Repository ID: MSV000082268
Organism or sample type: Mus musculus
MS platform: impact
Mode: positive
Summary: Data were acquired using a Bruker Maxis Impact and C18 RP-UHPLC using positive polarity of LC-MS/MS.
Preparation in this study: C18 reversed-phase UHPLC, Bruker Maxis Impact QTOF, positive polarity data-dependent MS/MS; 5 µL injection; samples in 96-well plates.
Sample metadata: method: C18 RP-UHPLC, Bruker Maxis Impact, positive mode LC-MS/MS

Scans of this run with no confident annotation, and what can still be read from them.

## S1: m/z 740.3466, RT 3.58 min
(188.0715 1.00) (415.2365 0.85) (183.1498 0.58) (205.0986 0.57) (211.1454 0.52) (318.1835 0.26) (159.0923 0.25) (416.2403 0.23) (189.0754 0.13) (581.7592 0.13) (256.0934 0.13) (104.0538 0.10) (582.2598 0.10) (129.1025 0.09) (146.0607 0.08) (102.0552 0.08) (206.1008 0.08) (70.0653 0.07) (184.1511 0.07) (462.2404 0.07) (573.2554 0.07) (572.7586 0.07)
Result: Fragments with one fitting formula: 102.0552 C4H8NO2+, 70.0653 C4H8N+. No formula scored well. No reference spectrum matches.

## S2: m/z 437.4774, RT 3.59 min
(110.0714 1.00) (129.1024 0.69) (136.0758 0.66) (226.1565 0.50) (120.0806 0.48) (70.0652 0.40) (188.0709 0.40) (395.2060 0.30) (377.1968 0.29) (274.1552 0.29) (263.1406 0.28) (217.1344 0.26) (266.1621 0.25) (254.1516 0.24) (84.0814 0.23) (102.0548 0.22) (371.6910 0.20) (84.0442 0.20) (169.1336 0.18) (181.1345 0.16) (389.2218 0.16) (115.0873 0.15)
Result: Fragments with one fitting formula: 115.0873 C5H11N2O+, 102.0548 C4H8NO2+, 84.0814 C5H10N+, 84.0442 C4H6NO+, 70.0652 C4H8N+. No formula scored well. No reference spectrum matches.

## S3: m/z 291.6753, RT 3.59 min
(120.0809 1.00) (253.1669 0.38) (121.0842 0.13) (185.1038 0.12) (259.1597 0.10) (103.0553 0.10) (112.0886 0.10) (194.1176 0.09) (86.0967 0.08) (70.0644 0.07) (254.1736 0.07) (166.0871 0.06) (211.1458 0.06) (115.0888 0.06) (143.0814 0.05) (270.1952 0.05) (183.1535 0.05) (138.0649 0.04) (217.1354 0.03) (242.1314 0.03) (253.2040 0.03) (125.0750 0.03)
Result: Fragments with one fitting formula: 86.0967 C5H12N+, 70.0644 C4H8N+. No formula scored well. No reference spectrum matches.

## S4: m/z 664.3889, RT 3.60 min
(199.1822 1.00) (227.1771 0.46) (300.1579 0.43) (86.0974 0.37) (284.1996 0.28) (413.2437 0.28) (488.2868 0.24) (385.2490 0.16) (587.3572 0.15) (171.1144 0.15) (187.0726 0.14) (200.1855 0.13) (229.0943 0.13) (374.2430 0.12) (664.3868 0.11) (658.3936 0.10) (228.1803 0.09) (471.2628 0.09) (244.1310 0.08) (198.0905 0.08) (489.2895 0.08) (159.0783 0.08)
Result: Fragments with one fitting formula: 86.0974 C5H12N+. No formula scored well. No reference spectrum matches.

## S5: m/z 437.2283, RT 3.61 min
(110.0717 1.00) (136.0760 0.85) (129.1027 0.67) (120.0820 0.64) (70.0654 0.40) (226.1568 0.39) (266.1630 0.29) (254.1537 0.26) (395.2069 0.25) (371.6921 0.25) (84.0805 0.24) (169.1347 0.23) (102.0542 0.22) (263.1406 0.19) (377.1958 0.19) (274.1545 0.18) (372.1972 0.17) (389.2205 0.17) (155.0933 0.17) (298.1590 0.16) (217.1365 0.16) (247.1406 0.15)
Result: Fragments with one fitting formula: 102.0542 C4H8NO2+, 84.0805 C5H10N+, 70.0654 C4H8N+. No formula scored well. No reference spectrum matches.

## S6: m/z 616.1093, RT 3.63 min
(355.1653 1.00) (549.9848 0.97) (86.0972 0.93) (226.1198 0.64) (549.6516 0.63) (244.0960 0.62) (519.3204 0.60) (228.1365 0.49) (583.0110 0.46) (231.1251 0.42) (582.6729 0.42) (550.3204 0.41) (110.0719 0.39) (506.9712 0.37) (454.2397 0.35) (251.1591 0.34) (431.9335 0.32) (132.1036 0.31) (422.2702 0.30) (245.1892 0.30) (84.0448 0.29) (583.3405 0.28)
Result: Fragments with one fitting formula: 86.0972 C5H12N+, 84.0448 C4H6NO+. No formula scored well. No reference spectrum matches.

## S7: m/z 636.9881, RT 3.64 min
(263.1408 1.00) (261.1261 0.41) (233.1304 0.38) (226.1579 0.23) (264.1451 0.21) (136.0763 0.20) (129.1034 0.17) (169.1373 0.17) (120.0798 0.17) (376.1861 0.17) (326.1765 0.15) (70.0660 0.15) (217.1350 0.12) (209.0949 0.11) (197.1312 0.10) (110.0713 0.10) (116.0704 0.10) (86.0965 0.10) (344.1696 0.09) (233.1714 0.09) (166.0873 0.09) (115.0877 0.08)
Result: Fragments with one fitting formula: 116.0704 C5H10NO2+, 86.0965 C5H12N+, 70.0660 C4H8N+. No formula scored well. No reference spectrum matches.

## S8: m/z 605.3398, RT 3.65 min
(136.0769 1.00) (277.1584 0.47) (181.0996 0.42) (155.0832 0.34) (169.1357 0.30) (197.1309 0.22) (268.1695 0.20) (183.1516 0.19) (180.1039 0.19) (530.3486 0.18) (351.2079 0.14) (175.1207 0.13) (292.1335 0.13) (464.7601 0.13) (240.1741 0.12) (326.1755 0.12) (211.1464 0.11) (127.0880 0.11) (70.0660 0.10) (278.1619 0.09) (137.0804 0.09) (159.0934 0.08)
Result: Fragments with one fitting formula: 70.0660 C4H8N+. No formula scored well. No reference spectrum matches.

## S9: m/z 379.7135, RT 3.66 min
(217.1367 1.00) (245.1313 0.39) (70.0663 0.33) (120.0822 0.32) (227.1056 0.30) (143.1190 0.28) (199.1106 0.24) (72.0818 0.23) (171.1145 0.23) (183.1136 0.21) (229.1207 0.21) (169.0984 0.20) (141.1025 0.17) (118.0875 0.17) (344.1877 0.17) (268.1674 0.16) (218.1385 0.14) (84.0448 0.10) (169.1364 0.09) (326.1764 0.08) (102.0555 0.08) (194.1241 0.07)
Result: Fragments with one fitting formula: 141.1025 C7H13N2O+, 102.0555 C4H8NO2+, 84.0448 C4H6NO+, 72.0818 C4H10N+, 70.0663 C4H8N+. No formula scored well. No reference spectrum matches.

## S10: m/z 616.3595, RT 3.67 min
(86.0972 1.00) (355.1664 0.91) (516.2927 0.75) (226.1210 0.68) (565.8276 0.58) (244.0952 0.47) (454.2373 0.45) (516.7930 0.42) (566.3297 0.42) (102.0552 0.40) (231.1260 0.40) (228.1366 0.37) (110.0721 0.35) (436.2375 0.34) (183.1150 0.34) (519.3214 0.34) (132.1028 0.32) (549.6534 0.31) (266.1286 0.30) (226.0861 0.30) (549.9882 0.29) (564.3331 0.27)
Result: Fragments with one fitting formula: 102.0552 C4H8NO2+, 86.0972 C5H12N+. Candidate ion formulas, none certain: C31H55NO9P+ 0.15. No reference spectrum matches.

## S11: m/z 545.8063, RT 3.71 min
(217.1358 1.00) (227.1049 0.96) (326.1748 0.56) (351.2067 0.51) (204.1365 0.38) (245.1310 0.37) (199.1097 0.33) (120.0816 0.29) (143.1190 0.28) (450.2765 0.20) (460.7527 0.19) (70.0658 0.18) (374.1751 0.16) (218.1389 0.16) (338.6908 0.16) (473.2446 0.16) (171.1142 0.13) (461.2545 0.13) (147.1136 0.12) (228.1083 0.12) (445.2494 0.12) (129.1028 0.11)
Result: Fragments with one fitting formula: 70.0658 C4H8N+. No formula scored well. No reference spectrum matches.

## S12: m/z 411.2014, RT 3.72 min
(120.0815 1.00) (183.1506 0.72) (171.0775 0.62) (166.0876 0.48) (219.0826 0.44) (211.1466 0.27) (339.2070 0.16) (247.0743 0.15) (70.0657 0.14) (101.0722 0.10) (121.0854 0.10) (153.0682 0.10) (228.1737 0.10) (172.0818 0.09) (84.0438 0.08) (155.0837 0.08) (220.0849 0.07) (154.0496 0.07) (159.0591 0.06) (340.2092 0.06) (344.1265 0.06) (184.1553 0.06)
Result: Fragments with one fitting formula: 70.0657 C4H8N+. No formula scored well. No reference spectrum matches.

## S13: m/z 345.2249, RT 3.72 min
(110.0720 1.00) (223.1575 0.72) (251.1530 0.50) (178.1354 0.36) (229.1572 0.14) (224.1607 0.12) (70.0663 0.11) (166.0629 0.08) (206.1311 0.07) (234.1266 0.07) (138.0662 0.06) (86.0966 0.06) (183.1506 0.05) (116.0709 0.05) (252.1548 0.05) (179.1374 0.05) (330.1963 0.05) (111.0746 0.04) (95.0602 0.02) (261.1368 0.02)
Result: Fragments with one fitting formula: 116.0709 C5H10NO2+, 86.0966 C5H12N+, 70.0663 C4H8N+. No formula scored well. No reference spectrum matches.

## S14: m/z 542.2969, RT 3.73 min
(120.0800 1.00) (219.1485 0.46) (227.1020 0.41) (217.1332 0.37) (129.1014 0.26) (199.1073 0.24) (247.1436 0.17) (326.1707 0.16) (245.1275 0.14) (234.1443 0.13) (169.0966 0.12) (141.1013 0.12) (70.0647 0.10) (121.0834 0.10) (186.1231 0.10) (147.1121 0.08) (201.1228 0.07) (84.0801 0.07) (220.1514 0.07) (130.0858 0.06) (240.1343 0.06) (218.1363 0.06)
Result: Fragments with one fitting formula: 84.0801 C5H10N+, 70.0647 C4H8N+. No formula scored well. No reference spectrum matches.

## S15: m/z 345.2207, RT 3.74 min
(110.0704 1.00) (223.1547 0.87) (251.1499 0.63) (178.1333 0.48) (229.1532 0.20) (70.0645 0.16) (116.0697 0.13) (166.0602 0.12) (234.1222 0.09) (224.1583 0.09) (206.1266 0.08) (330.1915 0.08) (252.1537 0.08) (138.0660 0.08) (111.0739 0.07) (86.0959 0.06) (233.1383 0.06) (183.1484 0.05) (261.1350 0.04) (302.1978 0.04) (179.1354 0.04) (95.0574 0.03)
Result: Probably not a sample metabolite as such: magnesium adduct ion, MgC13H34N2O5Na+. (p = 0.51)

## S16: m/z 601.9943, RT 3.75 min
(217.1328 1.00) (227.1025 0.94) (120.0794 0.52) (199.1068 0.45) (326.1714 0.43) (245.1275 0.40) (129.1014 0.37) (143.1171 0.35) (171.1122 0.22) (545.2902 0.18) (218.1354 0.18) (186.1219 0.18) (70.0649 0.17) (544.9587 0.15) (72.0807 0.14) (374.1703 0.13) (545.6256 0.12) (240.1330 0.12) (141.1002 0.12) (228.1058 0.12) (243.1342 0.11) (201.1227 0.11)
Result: Fragments with one fitting formula: 72.0807 C4H10N+, 70.0649 C4H8N+. No formula scored well. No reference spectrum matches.

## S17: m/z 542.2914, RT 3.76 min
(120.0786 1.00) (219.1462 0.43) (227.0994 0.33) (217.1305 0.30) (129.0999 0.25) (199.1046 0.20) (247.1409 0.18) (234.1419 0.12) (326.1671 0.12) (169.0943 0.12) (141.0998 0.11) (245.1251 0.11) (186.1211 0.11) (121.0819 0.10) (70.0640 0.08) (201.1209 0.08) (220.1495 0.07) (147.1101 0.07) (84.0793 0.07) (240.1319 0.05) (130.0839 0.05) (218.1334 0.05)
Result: Fragments with one fitting formula: 147.1101 C6H15N2O2+, 84.0793 C5H10N+, 70.0640 C4H8N+. No formula scored well. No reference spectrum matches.

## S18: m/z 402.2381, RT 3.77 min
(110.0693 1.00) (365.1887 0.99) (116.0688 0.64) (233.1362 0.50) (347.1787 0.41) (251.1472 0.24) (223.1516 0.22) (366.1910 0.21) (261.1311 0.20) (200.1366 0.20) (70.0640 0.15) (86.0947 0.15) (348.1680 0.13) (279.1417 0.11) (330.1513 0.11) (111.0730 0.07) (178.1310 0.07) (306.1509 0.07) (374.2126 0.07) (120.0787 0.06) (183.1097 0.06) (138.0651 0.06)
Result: Fragments with one fitting formula: 116.0688 C5H10NO2+, 86.0947 C5H12N+, 70.0640 C4H8N+. No formula scored well. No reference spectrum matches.

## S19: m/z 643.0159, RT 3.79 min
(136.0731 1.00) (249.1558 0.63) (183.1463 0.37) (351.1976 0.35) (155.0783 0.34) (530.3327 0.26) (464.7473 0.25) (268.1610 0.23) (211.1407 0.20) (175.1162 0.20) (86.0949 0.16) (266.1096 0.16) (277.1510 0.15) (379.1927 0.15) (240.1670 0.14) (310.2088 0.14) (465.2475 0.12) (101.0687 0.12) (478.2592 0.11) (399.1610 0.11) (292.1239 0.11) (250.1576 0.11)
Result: Fragments with one fitting formula: 101.0687 C4H9N2O+, 86.0949 C5H12N+. No formula scored well. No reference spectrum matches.

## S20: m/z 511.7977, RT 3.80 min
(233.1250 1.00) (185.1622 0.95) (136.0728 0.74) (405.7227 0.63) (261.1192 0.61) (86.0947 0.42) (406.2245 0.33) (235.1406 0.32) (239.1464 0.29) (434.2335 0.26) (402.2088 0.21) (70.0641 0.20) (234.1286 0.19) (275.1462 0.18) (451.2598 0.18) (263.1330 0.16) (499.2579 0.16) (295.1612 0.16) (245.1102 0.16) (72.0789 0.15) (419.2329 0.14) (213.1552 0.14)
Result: Fragments with one fitting formula: 86.0947 C5H12N+, 72.0789 C4H10N+, 70.0641 C4H8N+. No formula scored well. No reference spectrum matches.

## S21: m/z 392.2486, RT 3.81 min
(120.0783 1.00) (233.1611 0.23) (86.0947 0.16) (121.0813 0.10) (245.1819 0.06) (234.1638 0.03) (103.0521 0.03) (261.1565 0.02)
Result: Ion C21H34N3O4+, likely [M+H]+ of C21H33N3O4; structure open. This scan alone may not settle the call. (p = 0.81).
Peak assignments: m/z 245.1819 C12H25N2O3+; m/z 86.0947 C5H12N+
Candidates for C21H33N3O4 [M+H]+, with the chance of each: 0.06 Phe-Ile-Ile, CCC(C)C(NC(=O)C(NC(=O)C(N)Cc1ccccc1)C(C)CC)C(=O)O; 0.04 Phe-Leu-Ile, CCC(C)C(NC(=O)C(CC(C)C)NC(=O)C(N)Cc1ccccc1)C(=O)O; 0.03 Ile-Phe-Ile, CCC(C)C(N)C(=O)NC(Cc1ccccc1)C(=O)NC(C(=O)O)C(C)CC; 0.87 none of these

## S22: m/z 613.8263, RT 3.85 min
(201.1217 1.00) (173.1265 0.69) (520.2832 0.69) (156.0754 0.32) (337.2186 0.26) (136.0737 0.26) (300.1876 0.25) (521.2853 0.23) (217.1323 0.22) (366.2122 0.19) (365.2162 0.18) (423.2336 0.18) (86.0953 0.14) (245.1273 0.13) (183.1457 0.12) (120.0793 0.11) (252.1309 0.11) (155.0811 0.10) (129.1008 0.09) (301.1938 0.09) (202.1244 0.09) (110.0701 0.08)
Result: Fragments with one fitting formula: 86.0953 C5H12N+. No formula scored well. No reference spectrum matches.
